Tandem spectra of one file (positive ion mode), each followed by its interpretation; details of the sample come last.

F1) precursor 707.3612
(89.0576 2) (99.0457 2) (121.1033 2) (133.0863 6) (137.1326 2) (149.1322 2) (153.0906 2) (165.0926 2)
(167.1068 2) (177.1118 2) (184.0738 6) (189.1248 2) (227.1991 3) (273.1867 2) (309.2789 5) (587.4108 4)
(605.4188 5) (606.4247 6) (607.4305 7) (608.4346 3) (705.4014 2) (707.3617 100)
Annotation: Small ions: 149.1322 C11H17+, 137.1326 C10H17+. tR 5.9 min.

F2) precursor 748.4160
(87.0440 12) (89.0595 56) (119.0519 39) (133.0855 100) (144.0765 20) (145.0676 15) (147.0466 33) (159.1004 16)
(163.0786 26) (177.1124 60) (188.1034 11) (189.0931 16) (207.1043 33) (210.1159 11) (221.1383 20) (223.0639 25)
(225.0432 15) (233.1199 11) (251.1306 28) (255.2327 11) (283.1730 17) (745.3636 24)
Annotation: Small ions: 144.0765 C5H10N3O2+, 89.0595 C4H9O2+, 87.0440 C4H7O2+. Possible markers: 89.0595 (polyethylene glycol unit). tR 6.3 min.

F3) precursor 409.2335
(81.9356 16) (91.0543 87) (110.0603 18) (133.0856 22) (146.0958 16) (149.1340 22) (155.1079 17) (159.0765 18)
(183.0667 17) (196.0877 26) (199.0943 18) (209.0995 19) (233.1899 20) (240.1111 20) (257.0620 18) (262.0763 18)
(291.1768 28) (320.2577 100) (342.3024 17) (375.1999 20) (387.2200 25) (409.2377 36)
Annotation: Small ions: 159.0765 C6H11N2O3+, 146.0958 C10H12N+, 91.0543 C7H7+. Possible markers: 91.0543 (benzyl or tropylium). tR 6.0 min.

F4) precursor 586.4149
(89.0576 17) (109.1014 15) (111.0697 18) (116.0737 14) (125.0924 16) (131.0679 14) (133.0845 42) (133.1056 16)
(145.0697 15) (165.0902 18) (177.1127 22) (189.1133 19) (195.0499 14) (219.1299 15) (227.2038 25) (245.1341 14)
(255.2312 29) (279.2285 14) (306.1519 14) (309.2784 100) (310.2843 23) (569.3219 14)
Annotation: Best ion formula, uncertain: C28H60NO11+. The call may need more than this one scan. tR 6.3 min.

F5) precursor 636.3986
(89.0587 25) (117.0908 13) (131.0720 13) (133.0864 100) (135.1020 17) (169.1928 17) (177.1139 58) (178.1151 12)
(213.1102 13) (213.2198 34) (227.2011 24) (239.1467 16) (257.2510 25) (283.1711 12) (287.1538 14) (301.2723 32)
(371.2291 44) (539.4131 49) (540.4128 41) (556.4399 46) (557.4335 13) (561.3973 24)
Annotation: Losses from the precursor: SO3 to 556.4399. Small ions: 135.1020 C6H15O3+, 89.0587 C4H9O2+. Possible markers: 89.0587 (polyethylene glycol unit). tR 5.9 min.

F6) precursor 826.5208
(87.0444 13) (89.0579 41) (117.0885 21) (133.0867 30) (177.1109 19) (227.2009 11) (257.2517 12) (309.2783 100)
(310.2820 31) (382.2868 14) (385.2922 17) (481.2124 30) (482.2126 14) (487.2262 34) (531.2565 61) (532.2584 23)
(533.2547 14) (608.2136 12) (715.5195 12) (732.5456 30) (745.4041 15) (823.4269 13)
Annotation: Small ions: 87.0444 C4H7O2+. tR 5.9 min.

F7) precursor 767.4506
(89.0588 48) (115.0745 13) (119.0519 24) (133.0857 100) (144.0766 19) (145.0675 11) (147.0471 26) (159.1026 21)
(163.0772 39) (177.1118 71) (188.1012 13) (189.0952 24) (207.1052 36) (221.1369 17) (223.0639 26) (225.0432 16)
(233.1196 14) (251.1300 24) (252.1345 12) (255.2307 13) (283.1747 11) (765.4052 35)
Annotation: Small ions: 159.1026 C8H15O3+, 144.0766 C5H10N3O2+, 89.0588 C4H9O2+. Possible markers: 89.0588 (polyethylene glycol unit). tR 6.3 min.

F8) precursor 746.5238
(89.0590 4)[C4H9O2+] (133.0862 12) (177.1123 6) (227.1276 7)[C12H19O4+] (227.2002 100)[C14H27O2+] (228.2031 19) (255.2303 4)[C16H31O2+] (309.2787 27)[C20H37O2+]
(310.2827 13) (649.4504 8)[C34H65O11+]
Annotation: Best ion formula, uncertain: C36H76NO14+. tR 6.2 min.

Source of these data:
Source: Homo sapiens
Acquired on: maXis
Treatment: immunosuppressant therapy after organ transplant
Clinical group: transplant recipients, chronic illness
Method: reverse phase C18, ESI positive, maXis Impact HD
Time: lab visit
Side: Right
Extract: methanol 100%
Material: hand skin swab
Project: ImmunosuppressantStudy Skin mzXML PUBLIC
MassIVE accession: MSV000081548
